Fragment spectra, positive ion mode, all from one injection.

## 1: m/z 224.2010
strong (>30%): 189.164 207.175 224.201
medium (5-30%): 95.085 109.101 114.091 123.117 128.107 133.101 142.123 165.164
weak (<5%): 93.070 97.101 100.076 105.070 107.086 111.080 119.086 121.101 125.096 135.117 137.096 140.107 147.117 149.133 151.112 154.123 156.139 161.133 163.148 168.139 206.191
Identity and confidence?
A weak lead: FA 14:2 amide, C14H25NO, [M+H]+. tR 1274 s.
Peak formulas, by exact mass: 95.085 = C7H11+; 97.101 = C7H13+; 100.076 = C5H10NO+; 107.086 = C8H11+; 109.101 = C8H13+; 111.080 = C7H11O+; 114.091 = C6H12NO+; 119.086 = C9H11+; 121.101 = C9H13+; 123.117 = C9H15+; 125.096 = C8H13O+ (C6H13N lost); 128.107 = C7H14NO+ (C7H12 lost); 142.123 = C8H16NO+ (C6H10 lost); 147.117 = C11H15+ (C3H11NO lost); 149.133 = C11H17+ (C3H9NO lost); 161.133 = C12H17+ (C2H9NO lost); 163.148 = C12H19+ (C2H7NO lost); 165.164 = C12H21+ (C2H5NO lost); 189.164 = C14H21+ (H2O + NH3 lost); 207.175 = C14H23O+ (NH3 lost); 224.201 = precursor

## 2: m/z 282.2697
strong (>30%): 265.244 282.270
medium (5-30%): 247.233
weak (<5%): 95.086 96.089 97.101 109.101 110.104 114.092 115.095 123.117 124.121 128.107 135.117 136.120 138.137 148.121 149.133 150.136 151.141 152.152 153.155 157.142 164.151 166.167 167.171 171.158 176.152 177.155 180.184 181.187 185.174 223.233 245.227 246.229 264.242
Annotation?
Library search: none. No formula scored well. Neutral losses: NH3 to 265.244, H2O + NH3 to 247.233. tR 1293 s.

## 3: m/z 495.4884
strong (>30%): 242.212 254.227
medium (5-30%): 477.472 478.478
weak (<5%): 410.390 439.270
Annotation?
Ion formula probably C31H63N2O2+. A better scan would help confirm this. Some main peaks are unassigned, so the spectrum may be mixed. tR 1260 s.

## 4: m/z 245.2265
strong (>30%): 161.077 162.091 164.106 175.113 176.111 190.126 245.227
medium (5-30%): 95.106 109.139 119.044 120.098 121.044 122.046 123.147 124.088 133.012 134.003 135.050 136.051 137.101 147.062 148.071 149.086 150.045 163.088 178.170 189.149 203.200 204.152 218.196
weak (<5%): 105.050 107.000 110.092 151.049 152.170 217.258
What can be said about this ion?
Ion formula probably C18H29+. Another ion of the same compound would help confirm this. Some main peaks are unassigned, so the spectrum may be mixed. tR 1269 s.

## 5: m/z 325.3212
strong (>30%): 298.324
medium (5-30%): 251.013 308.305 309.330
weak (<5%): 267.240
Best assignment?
The ion is C20H41N2O+. A better scan would help confirm this. Some main peaks are unassigned, so the spectrum may be mixed. tR 1281 s.

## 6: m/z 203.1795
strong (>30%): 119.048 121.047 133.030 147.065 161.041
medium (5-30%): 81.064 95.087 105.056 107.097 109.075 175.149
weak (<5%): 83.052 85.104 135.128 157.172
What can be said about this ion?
The ion is C15H23+. A better scan would help confirm this. Some main peaks are unassigned, so the spectrum may be mixed. tR 1288 s.

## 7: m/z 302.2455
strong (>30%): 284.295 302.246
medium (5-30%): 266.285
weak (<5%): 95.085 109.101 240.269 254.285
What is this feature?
The ion is C18H33NNaO+. Another ion of the same compound would help confirm this. tR 1259 s.

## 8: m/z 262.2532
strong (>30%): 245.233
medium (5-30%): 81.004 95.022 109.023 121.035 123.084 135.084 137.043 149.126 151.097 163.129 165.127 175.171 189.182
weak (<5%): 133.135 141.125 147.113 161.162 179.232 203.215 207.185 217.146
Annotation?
The ion is C18H32N+. A better scan would help confirm this. Some main peaks are unassigned, so the spectrum may be mixed. tR 1281 s.

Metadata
Species: Homo sapiens
Instrument: LTQ Orbitrap Velos
Preparation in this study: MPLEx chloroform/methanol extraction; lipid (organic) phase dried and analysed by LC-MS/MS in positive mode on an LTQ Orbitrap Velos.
Time: 12 hours
Material: Calu-3 2B4 cells
Treatment: mock infection
Method: lipidomics, positive mode
Project: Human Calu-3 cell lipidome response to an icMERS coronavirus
